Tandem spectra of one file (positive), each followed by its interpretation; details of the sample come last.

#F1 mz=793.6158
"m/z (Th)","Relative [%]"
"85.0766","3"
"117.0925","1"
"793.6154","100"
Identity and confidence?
Ion formula C45H86NaO9+; adduct and structure open. Another ion of the same compound would help confirm this. Observed at 7.0 min.

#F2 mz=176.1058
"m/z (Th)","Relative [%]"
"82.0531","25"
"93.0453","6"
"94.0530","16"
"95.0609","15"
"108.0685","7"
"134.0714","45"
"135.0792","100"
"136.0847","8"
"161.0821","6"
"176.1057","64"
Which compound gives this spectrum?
Small ions: 134.0714 C7H8N3+. Observed at 7.0 min.

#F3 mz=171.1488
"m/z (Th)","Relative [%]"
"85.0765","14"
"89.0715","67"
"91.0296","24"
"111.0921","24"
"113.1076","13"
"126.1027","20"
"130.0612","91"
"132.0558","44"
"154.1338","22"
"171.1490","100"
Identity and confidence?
Best ion formula, uncertain: C9H19N2O+. This spectrum alone may not be enough to confirm it. Observed at 7.0 min.

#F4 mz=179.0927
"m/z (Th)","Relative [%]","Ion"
"95.0608","22","C5H7N2+ loss of C3H4N2O"
"110.0716","17","C5H8N3+ loss of C3H3NO"
"112.0873","13","C5H10N3+ loss of C3HNO"
"116.9721","25",""
"136.0869","20","C7H10N3+ loss of HNCO"
"137.0822","100","C6H9N4+ loss of C2H2O"
"138.1023","18",""
"139.0614","16","C5H7N4O+ loss of C3H4"
"139.0976","12",""
"179.0927","23","C8H11N4O+ precursor"
What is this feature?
Likely formula C8H10N4O ([M+H]+, ion C8H11N4O+). Confidence 0.83. Observed at 7.0 min.

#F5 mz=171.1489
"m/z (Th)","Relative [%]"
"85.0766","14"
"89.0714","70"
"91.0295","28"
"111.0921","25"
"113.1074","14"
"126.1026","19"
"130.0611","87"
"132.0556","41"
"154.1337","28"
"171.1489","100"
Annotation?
Small ions: 126.1026 C6H12N3+, 113.1074 C6H13N2+, 111.0921 C6H11N2+, 89.0714 C3H9N2O+, 85.0766 C4H9N2+. Observed at 7.1 min.

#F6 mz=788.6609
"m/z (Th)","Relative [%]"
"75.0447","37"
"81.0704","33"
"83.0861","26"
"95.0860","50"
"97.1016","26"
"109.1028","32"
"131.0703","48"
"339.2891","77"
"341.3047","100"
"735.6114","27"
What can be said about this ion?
Small ions: 97.1016 C7H13+, 95.0860 C7H11+, 83.0861 C6H11+, 81.0704 C6H9+, 75.0447 C3H7O2+. Observed at 7.1 min.

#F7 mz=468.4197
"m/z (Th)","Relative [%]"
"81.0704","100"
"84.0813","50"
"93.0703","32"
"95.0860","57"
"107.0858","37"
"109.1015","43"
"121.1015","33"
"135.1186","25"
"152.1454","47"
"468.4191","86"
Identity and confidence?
Ranked ion formulas (unconfirmed): C32H54NO+ (69% of fragment height). The first would be C32H53NO as [M+H]+. Assuming C32H54NO+: assigned ions: 121.1015 C9H13+, 109.1015 C8H13+, 107.0858 C8H11+, 95.0860 C7H11+, 93.0703 C7H9+, 84.0813 C5H10N+, 81.0704 C6H9+. Observed at 6.9 min.

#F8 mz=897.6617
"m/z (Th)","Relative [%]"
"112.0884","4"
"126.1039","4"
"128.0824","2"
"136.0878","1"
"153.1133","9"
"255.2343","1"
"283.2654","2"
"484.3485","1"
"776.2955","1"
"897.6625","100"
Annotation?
Small ions: 136.0878 C7H10N3+, 128.0824 C5H10N3O+. Observed at 7.1 min.

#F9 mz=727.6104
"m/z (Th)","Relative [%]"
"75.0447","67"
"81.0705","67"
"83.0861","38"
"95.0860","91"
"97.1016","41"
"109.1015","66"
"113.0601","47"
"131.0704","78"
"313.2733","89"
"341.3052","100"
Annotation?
Small ions: 131.0704 C6H11O3+, 113.0601 C6H9O2+, 109.1015 C8H13+, 97.1016 C7H13+, 95.0860 C7H11+, 83.0861 C6H11+, 81.0705 C6H9+, 75.0447 C3H7O2+. Observed at 7.0 min.

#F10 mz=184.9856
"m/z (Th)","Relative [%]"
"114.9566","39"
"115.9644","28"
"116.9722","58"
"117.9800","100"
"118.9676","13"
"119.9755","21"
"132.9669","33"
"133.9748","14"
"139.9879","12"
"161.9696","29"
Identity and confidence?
Likely inorganic or metal-containing ion. Confidence 0.80. Observed at 7.0 min.

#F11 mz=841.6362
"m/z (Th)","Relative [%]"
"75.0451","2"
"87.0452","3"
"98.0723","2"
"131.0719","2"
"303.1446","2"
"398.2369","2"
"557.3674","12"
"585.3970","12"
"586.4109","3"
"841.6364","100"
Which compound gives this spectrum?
Not annotated. Observed at 7.2 min.

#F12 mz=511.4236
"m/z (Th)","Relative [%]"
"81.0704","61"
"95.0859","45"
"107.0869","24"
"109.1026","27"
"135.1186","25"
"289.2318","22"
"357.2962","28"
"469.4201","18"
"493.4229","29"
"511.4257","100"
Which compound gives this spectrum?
Small ions: 95.0859 C7H11+, 81.0704 C6H9+. Observed at 6.9 min.

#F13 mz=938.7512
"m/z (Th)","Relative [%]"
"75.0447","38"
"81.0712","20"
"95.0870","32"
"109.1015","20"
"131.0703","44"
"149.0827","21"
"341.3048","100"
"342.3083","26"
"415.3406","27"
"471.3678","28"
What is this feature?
Small ions: 149.0827 C7H9N4+, 109.1015 C8H13+, 75.0447 C3H7O2+. Observed at 6.9 min.

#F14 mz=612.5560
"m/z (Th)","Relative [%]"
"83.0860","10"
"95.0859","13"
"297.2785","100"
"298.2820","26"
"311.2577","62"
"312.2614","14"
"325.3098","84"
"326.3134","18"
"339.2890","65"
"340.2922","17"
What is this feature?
Small ions: 95.0859 C7H11+, 83.0860 C6H11+. Observed at 7.1 min.

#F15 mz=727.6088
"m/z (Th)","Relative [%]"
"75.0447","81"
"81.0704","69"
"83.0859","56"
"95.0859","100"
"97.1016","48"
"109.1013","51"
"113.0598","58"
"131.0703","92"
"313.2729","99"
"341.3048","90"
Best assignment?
Small ions: 113.0598 C6H9O2+, 109.1013 C8H13+, 97.1016 C7H13+, 95.0859 C7H11+, 83.0859 C6H11+, 81.0704 C6H9+, 75.0447 C3H7O2+. Observed at 7.2 min.

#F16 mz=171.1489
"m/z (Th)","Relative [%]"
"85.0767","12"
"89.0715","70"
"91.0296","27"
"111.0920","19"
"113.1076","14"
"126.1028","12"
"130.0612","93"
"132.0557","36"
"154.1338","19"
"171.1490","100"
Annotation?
Best ion formula, uncertain: C9H19N2O+. This spectrum alone may not be enough to confirm it. Observed at 7.2 min.

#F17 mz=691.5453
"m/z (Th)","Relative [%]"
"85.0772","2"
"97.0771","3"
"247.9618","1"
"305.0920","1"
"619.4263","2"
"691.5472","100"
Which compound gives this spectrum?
Best ion formula, uncertain: C40H76NaO7+. Another ion of the same compound would help confirm this. Observed at 7.2 min.

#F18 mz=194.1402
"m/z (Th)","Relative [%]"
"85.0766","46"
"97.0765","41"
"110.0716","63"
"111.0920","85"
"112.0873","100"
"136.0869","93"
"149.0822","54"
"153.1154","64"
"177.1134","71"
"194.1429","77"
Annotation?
Losses from the precursor: NH3 to 177.1134, C2H7N to 149.0822. Small ions: 112.0873 C5H10N3+, 111.0920 C6H11N2+, 110.0716 C5H8N3+, 97.0765 C5H9N2+, 85.0766 C4H9N2+. Observed at 7.0 min.

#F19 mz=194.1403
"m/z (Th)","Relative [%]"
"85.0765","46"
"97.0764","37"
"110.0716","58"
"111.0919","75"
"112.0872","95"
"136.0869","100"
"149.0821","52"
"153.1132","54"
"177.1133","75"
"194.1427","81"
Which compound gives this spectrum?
Losses from the precursor: C2H7N to 149.0821. Small ions: 112.0872 C5H10N3+, 111.0919 C6H11N2+, 110.0716 C5H8N3+, 97.0764 C5H9N2+, 85.0765 C4H9N2+. Observed at 7.2 min.

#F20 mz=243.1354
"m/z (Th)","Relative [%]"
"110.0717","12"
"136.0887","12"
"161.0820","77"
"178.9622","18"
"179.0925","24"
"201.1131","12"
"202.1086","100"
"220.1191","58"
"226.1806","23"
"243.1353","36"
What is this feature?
Ion formula C12H15N6+; adduct and structure open. Another ion of the same compound would help confirm this. Observed at 7.1 min.

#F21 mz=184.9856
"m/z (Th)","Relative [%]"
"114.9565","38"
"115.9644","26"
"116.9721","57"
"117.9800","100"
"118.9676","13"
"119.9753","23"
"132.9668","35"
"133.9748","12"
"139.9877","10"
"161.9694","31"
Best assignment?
Likely inorganic or metal-containing ion. Confidence 0.80. Observed at 7.1 min.

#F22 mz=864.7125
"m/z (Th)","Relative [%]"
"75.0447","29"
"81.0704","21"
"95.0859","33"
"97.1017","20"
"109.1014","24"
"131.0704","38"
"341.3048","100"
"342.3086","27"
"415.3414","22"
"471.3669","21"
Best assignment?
Small ions: 109.1014 C8H13+, 97.1017 C7H13+, 95.0859 C7H11+, 81.0704 C6H9+, 75.0447 C3H7O2+. Observed at 7.0 min.

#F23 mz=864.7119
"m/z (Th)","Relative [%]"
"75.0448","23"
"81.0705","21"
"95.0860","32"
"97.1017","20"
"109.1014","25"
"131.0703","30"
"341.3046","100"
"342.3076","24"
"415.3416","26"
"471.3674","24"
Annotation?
Small ions: 109.1014 C8H13+, 97.1017 C7H13+, 95.0860 C7H11+, 81.0705 C6H9+, 75.0448 C3H7O2+. Observed at 6.9 min.

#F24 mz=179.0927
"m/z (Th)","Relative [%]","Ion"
"95.0608","23","C5H7N2+ loss of C3H4N2O"
"110.0715","16","C5H8N3+ loss of C3H3NO"
"112.0872","10","C5H10N3+ loss of C3HNO"
"116.9721","26",""
"136.0869","16","C7H10N3+ loss of HNCO"
"137.0821","100","C6H9N4+ loss of C2H2O"
"138.1025","16",""
"139.0614","16","C5H7N4O+ loss of C3H4"
"139.0975","10",""
"179.0927","21","C8H11N4O+ precursor"
Which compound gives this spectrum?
Likely formula C8H10N4O ([M+H]+, ion C8H11N4O+). Confidence 0.84. Observed at 7.1 min.

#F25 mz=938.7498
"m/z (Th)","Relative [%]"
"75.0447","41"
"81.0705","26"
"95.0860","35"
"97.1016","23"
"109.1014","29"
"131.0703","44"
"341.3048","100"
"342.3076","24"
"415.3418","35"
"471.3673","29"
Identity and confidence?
Small ions: 109.1014 C8H13+, 97.1016 C7H13+, 95.0860 C7H11+, 81.0705 C6H9+, 75.0447 C3H7O2+. Observed at 7.1 min.

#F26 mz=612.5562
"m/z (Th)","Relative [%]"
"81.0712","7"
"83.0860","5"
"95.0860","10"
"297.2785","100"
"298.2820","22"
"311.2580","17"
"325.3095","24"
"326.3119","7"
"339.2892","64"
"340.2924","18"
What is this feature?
Best ion formula, uncertain: C37H74NO5+. This spectrum alone may not be enough to confirm it. Observed at 6.9 min.

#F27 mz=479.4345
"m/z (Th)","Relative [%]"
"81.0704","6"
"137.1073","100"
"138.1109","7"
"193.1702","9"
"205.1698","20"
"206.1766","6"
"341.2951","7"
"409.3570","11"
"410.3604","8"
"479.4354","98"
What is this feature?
Small ions: 137.1073 C8H13N2+, 81.0704 C6H9+. Observed at 6.9 min.

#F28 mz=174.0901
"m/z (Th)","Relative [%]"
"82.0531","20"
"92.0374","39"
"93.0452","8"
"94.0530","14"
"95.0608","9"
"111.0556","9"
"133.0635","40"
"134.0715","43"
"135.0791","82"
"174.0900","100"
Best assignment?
Small ions: 134.0715 C7H8N3+. Observed at 7.0 min.

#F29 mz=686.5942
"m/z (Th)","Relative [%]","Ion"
"81.0705","39","C6H9+"
"83.0862","30","C6H11+"
"95.0861","44","C7H11+"
"97.1016","28","C7H13+"
"109.1015","35","C8H13+"
"121.1015","26","C9H13+"
"311.2576","65",""
"341.3048","100",""
"415.3414","28",""
"651.5549","41",""
Which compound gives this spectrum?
Ion formula C40H80NO7+; adduct and structure open. Confidence 0.99. Observed at 7.0 min.

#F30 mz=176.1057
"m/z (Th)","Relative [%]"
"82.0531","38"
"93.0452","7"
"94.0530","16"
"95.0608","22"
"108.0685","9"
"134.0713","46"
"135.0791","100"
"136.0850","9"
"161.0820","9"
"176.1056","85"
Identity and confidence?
Small ions: 134.0713 C7H8N3+. Observed at 7.1 min.

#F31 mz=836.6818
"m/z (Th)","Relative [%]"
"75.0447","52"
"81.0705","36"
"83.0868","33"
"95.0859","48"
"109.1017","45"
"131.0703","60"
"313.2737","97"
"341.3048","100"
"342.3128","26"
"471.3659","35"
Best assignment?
Small ions: 109.1017 C8H13+, 95.0859 C7H11+, 81.0705 C6H9+, 75.0447 C3H7O2+. Observed at 7.0 min.

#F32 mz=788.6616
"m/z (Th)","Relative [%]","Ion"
"75.0447","33","C3H7O2+"
"81.0705","32","C6H9+"
"95.0860","49","C7H11+"
"97.1016","27","C7H13+"
"109.1016","31","C8H13+"
"131.0704","43","C6H11O3+"
"339.2893","63",""
"340.2924","24",""
"341.3048","100",""
"735.6113","23",""
Which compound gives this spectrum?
Likely formula C45H86O9 ([M+NH4]+, ion C45H90NO9+). Confidence 0.93. Observed at 7.0 min.
Chance of each structure for C45H86O9 [M+NH4]+: CCCCCCCCC=CCCCCCCCC(=O)OCC(O)COCC(O)COCC(O)COC(=O)CCCCCCCCCCCCCCCCC (in silico) 13%; CCCCCCCCC=CCCCCCCCC(=O)OCC(COC(=O)CCCCCCCCCCCCCCCCC)OCC(CO)OCC(O)CO 5%; none of these 82%

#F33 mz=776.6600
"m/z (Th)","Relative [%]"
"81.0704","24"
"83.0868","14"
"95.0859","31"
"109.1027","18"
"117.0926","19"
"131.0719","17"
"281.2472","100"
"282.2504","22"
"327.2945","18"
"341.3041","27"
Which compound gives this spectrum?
Small ions: 95.0859 C7H11+, 81.0704 C6H9+. Observed at 7.1 min.

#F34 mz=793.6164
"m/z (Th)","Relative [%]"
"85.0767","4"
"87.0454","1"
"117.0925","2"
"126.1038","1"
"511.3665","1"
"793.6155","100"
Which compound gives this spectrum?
Ion formula C45H86NaO9+; adduct and structure open. Another ion of the same compound would help confirm this. Observed at 6.9 min.

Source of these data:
Organism: Homo sapiens
Instrument: Q Exactive
Preparation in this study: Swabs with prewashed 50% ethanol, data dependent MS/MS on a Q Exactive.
Extract: 50% ethanol swab
Material: skin or object surface swab
Dataset: MS Group 4 Person 4.1 through 4.4
MassIVE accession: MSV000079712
